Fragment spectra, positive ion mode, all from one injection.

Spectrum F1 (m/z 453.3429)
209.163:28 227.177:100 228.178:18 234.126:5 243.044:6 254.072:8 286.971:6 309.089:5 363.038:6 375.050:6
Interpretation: Best ion formula, uncertain: C24H45N4O4+. This scan alone may not settle the call. Observed at 66 s.

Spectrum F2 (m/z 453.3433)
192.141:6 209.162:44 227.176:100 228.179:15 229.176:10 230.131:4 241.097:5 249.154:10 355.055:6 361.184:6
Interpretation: Best ion formula, uncertain: C24H45N4O4+. This scan alone may not settle the call. Observed at 67 s.
Assigned peaks: 241.097 = C14H13N2O2+ | 227.176 = C12H23N2O2+

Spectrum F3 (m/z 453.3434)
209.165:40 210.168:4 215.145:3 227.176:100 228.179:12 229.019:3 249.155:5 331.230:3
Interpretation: Best ion formula, uncertain: C24H45N4O4+. This scan alone may not settle the call. Observed at 82 s.
Assigned peaks: 249.155 = C9H21N4O4+ | 227.176 = C12H23N2O2+ | 209.165 = C12H21N2O+

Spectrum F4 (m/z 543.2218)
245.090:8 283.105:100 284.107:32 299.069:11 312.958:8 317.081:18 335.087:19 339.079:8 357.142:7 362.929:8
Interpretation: Ion formula C28H32N4NaO6+; adduct and structure open. This scan alone may not settle the call. Observed at 95 s.
Assigned peaks: 357.142 = C17H22N2NaO5+ | 335.087 = C16H14N3NaO4+• | 317.081 = C20H13O4+ | 283.105 = C14H16N2NaO3+ | 245.090 = C11H14N2NaO3+

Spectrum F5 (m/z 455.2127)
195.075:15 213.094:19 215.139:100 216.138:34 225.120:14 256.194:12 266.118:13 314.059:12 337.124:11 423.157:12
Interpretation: Likely formula C20H30N4O8 ([M+H]+, ion C20H31N4O8+). This scan alone may not settle the call. Observed at 136 s.
Assigned peaks: 266.118 = C17H16NO2+ | 256.194 = C17H24N2+• | 225.120 = C6H17N4O5+ | 216.138 = C14H18NO+ | 215.139 = C10H19N2O3+
Possible structures (probability): CC(C)C(NC(=O)C1CCCN1C(=O)C(CCC(=O)O)NC(=O)C1CCC(=O)N1)C(=O)O as [M+H]+ (in silico) 16% | CC(C)C(NC(=O)C1CCCN1C(=O)C(CCC(=O)O)NC(=O)C(N)CCC(=O)O)C(=O)O as [M+H-H2O]+ (in silico) 3% | something else 81%

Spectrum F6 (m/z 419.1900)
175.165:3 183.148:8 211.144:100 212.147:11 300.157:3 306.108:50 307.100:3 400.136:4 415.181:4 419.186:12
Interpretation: Best ion formula, uncertain: C18H28N4NaO6+. This ion alone may not settle the call. Observed at 166 s.
Assigned peaks: 419.186 = C18H28N4NaO6+ precursor | 306.108 = C14H16N3O5+ | 211.144 = C11H19N2O2+

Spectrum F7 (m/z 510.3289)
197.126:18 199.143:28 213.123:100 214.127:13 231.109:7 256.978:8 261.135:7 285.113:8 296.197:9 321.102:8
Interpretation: Best ion formula, uncertain: C25H44N5O6+. Observed at 168 s.
Assigned peaks: 296.197 = C15H26N3O3+ | 261.135 = C13H17N4O2+ | 231.109 = C8H15N4O4+ | 213.123 = C10H17N2O3+ | 197.126 = C8H15N5O+•

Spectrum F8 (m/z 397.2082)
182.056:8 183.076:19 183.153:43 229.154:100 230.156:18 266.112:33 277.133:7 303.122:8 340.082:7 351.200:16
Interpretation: Best ion formula, uncertain: C18H29N4O6+. Observed at 171 s.
Assigned peaks: 229.154 = C11H21N2O3+ | 183.076 = C8H11N2O3+ | 182.056 = C7H8N3O3+

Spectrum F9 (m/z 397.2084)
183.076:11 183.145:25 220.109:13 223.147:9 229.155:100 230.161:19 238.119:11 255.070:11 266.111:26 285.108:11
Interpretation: Best ion formula, uncertain: C18H29N4O6+. Observed at 172 s.
Assigned peaks: 285.108 = C12H17N2O6+ | 238.119 = C11H16N3O3+ | 229.155 = C11H21N2O3+ | 220.109 = C11H14N3O2+ | 183.076 = C8H11N2O3+

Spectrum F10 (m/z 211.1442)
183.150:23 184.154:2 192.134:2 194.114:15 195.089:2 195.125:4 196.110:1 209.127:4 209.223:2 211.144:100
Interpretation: Likely formula C11H18N2O2 ([M+H]+, ion C11H19N2O2+). Observed at 173 s.

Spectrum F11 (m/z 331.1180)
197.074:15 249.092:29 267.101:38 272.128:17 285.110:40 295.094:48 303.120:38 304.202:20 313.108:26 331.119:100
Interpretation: Best ion formula, uncertain: C18H19O6+. Observed at 174 s.

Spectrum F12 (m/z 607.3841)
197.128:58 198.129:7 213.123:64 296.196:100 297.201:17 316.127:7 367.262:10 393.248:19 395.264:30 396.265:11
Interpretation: Tentatively CC(C)C(NC(=O)C1CCCN1)C(=O)NC(C(=O)NC(C(=O)N1CCCC1C(=O)N1CCCC1C(=O)O)C(C)C)C(C)C or a related isomer (C30H50N6O7, [M+H]+). Likely class: Polypeptides. This scan alone may not settle the call. Observed at 182 s.
Assigned peaks: 395.264 = C20H35N4O4+ | 393.248 = C20H33N4O4+ | 367.262 = C25H35O2+ | 296.196 = C15H26N3O3+ | 213.123 = C10H17N2O3+ | 197.128 = C10H17N2O2+
Possible structures for C30H50N6O7 [M+H]+ (probability): CC(C)C(NC(=O)C1CCCN1)C(=O)NC(C(=O)NC(C(=O)N1CCCC1C(=O)N1CCCC1C(=O)O)C(C)C)C(C)C 58% | CC(C)C(N)C(=O)N1CCCC1C(=O)NC(C(=O)NC(C(=O)N1CCCC1C(=O)N1CCCC1C(=O)O)C(C)C)C(C)C (in silico) 4% | something else 38%

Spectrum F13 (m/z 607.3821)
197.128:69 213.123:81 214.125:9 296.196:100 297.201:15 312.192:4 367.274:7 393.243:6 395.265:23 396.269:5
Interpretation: Tentatively CC(C)C(NC(=O)C1CCCN1)C(=O)NC(C(=O)NC(C(=O)N1CCCC1C(=O)N1CCCC1C(=O)O)C(C)C)C(C)C or a related isomer (C30H50N6O7, [M+H]+). Likely class: Polypeptides. Observed at 185 s.
Assigned peaks: 395.265 = C20H35N4O4+ | 367.274 = C24H35N2O+ | 312.192 = C15H26N3O4+ | 296.196 = C15H26N3O3+ | 213.123 = C10H17N2O3+ | 197.128 = C10H17N2O2+
Possible structures for C30H50N6O7 [M+H]+ (probability): CC(C)C(NC(=O)C1CCCN1)C(=O)NC(C(=O)NC(C(=O)N1CCCC1C(=O)N1CCCC1C(=O)O)C(C)C)C(C)C 62% | CC(C)C(N)C(=O)N1CCCC1C(=O)NC(C(=O)NC(C(=O)N1CCCC1C(=O)N1CCCC1C(=O)O)C(C)C)C(C)C (in silico) 4% | something else 34%

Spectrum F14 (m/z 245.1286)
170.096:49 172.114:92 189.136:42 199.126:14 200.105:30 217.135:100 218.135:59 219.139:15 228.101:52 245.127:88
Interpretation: Precursor loses NH3 to 228.101, C2H5NO2 to 170.096. Observed at 185 s.

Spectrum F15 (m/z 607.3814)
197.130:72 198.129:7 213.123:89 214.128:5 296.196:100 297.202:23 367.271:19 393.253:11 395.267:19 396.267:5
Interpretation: Tentatively CC(C)C(NC(=O)C1CCCN1)C(=O)NC(C(=O)NC(C(=O)N1CCCC1C(=O)N1CCCC1C(=O)O)C(C)C)C(C)C or a related isomer (C30H50N6O7, [M+H]+). Likely class: Polypeptides. Observed at 185 s.
Assigned peaks: 296.196 = C15H26N3O3+ | 213.123 = C10H17N2O3+
Possible structures for C30H50N6O7 [M+H]+ (probability): CC(C)C(NC(=O)C1CCCN1)C(=O)NC(C(=O)NC(C(=O)N1CCCC1C(=O)N1CCCC1C(=O)O)C(C)C)C(C)C 63% | CC(C)C(N)C(=O)N1CCCC1C(=O)NC(C(=O)NC(C(=O)N1CCCC1C(=O)N1CCCC1C(=O)O)C(C)C)C(C)C (in silico) 4% | something else 33%

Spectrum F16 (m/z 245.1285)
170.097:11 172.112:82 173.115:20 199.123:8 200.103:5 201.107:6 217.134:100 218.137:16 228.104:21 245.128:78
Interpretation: Precursor loses CO to 217.134, C2H5NO2 to 170.097. Observed at 191 s.

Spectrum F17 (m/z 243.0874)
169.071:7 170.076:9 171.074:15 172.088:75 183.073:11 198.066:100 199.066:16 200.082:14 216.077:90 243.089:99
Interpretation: Precursor loses HCN to 216.077, HNCO to 200.082, CH3NO to 198.066. Observed at 209 s.

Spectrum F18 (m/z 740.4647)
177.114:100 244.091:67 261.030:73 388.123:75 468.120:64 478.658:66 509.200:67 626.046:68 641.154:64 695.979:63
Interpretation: Best ion formula, uncertain: C32H70NO17+. This scan alone may not settle the call. Much of the strong signal is not assigned to this ion. Observed at 215 s.

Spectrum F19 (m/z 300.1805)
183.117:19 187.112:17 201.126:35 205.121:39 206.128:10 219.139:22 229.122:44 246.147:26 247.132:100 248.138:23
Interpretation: Likely formula C15H22O5 ([M+NH4]+, ion C15H26NO5+). Likely class: Prenol lipids. Observed at 218 s.
Assigned peaks: 247.132 = C15H19O3+ (2 H2O + NH3 lost) | 229.122 = C15H17O2+ (H9NO3 lost) | 205.121 = C13H17O2+ (C2H9NO3 lost) | 201.126 = C14H17O+ (CH9NO4 lost) | 187.112 = C13H15O+ | 183.117 = C14H15+

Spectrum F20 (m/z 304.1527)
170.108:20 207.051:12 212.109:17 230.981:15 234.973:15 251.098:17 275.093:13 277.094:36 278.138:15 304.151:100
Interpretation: Best ion formula, uncertain: C15H23NNaO4+. This ion alone may not settle the call. Observed at 225 s.

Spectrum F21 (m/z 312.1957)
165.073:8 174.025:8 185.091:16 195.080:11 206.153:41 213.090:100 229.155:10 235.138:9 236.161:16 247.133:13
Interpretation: Best ion formula, uncertain: C20H26NO2+. Observed at 235 s.
Assigned peaks: 213.090 = C14H13O2+ (C6H13N lost) | 195.080 = C14H11O+

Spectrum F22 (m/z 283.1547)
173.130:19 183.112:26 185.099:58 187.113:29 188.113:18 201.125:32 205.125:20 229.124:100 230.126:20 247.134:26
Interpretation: Best ion formula, uncertain: C15H23O5+. Much of the strong signal is not assigned to this ion. Observed at 265 s.

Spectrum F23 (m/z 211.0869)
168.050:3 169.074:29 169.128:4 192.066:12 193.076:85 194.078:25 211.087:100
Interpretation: [M+H]+ of C13H10N2O; best candidate, uncertain: 1-acetyl beta carboline, CC(=O)c1nccc2c1[nH]c1ccccc12. This scan alone may not settle the call. Observed at 289 s.
Assigned peaks: 211.087 = C13H11N2O+ precursor | 193.076 = C13H9N2+ (H2O lost)
Possible structures for C13H10N2O [M+H]+ (probability): 1-acetyl beta carboline, CC(=O)c1nccc2c1[nH]c1ccccc12 62% | 1-perimidin-4-ylideneethanol, CC(O)=c1ccc2cccc3ncnc1c23 6% | something else 32%

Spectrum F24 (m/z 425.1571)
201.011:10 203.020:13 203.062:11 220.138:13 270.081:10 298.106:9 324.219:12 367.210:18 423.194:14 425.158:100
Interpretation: Best ion formula, uncertain: C22H26NaO7+. This scan alone may not settle the call. Observed at 304 s.

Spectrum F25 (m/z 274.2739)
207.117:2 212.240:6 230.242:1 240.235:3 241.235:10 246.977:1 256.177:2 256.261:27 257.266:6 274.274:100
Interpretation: Ion formula C16H36NO2+; adduct and structure open. This scan alone may not settle the call. Observed at 318 s.

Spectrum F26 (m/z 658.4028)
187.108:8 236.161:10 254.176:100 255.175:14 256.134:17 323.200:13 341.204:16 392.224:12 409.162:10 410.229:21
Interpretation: Best ion formula, uncertain: C31H56N5O10+. Observed at 324 s.
Assigned peaks: 410.229 = C20H32N3O6+ | 341.204 = C12H29N4O7+ | 323.200 = C22H27O2+ | 256.134 = C16H18NO2+ | 255.175 = C18H23O+ | 254.176 = C17H22N2+• | 187.108 = C8H15N2O3+

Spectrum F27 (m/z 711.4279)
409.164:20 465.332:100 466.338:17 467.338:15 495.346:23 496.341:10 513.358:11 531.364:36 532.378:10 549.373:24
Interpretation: Precursor loses C6H10O5 to 549.373, C6H12O6 to 531.364. Observed at 325 s.

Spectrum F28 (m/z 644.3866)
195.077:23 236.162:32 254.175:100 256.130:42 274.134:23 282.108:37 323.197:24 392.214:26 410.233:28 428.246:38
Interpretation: Best ion formula, uncertain: C30H54N5O10+. Observed at 330 s.
Assigned peaks: 392.214 = C15H30N5O7+ | 323.197 = C17H27N2O4+ | 282.108 = C12H16N3O5+ | 274.134 = C18H16N3+ | 256.130 = C11H18N3O4+ | 254.175 = C14H24NO3+ | 195.077 = C9H11N2O3+

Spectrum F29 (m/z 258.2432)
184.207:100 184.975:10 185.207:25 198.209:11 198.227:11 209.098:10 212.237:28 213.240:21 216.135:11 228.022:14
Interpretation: Best ion formula, uncertain: C15H32NO2+. Observed at 334 s.

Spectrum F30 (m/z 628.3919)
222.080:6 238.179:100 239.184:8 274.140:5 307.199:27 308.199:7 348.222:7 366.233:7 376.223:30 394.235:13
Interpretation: Tentatively Stephensiolide C, CCCCCCCCCC(=O)NC1C(=O)NC(CO)C(=O)NC(CO)C(=O)NC(C(C)C)C(=O)NC(C(C)C)C(=O)OC1C or a related isomer (C30H53N5O9, [M+H]+). Observed at 334 s.
Assigned peaks: 394.235 = C22H34O6+• | 376.223 = C20H30N3O4+ | 366.233 = C14H32N5O6+ | 274.140 = C11H20N3O5+
Possible structures for C30H53N5O9 [M+H]+ (probability): Stephensiolide C, CCCCCCCCCC(=O)NC1C(=O)NC(CO)C(=O)NC(CO)C(=O)NC(C(C)C)C(=O)NC(C(C)C)C(=O)OC1C 51% | something else 49%

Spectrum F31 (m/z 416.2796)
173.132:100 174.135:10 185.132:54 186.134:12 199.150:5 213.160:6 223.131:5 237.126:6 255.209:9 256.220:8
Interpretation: Best ion formula, uncertain: C25H38NO4+. Observed at 337 s.
Assigned peaks: 255.209 = C19H27+ | 185.132 = C14H17+ | 173.132 = C13H17+

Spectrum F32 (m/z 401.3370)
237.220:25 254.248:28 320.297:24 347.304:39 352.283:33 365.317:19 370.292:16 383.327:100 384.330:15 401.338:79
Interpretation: Best ion formula, uncertain: C22H45N2O4+. Observed at 349 s.
Assigned peaks: 401.338 = C22H45N2O4+ precursor | 383.327 = C22H43N2O3+ (H2O lost) | 365.317 = C22H41N2O2+ (2 H2O lost) | 352.283 = C21H38NO3+ (CH7NO lost) | 347.304 = C22H39N2O+ (3 H2O lost) | 254.248 = C16H32NO+ | 237.220 = C16H29O+

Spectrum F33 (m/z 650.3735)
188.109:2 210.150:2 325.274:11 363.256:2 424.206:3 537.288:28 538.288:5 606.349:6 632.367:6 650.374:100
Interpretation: Best ion formula, uncertain: C30H53N5NaO9+. Observed at 362 s.
Assigned peaks: 650.374 = C30H53N5NaO9+ precursor | 537.288 = C24H42N4NaO8+ | 325.274 = C20H37O3+

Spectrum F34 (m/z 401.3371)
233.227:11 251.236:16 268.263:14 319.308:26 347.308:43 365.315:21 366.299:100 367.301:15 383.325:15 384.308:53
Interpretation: Likely formula C22H44N2O4 ([M+H]+, ion C22H45N2O4+). Observed at 364 s.
Assigned peaks: 383.325 = C22H43N2O3+ (H2O lost) | 366.299 = C22H40NO3+ (H2O + NH3 lost) | 365.315 = C22H41N2O2+ (2 H2O lost) | 268.263 = C17H34NO+ | 251.236 = C17H31O+
Possible structures for C22H44N2O4 [M+H]+ (probability): CCCCCCCCCCCCCCC(O)CC(=O)NC(CCCN)C(=O)O 17% | something else 83%

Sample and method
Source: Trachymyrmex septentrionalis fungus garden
Acquired on: maXis
Study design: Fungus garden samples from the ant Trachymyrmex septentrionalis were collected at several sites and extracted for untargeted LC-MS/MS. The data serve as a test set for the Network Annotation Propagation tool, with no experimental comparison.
Method: C18 reversed phase, ESI, maXis Q-TOF
Material: fungus garden
Extract: dichloromethane/methanol
Study: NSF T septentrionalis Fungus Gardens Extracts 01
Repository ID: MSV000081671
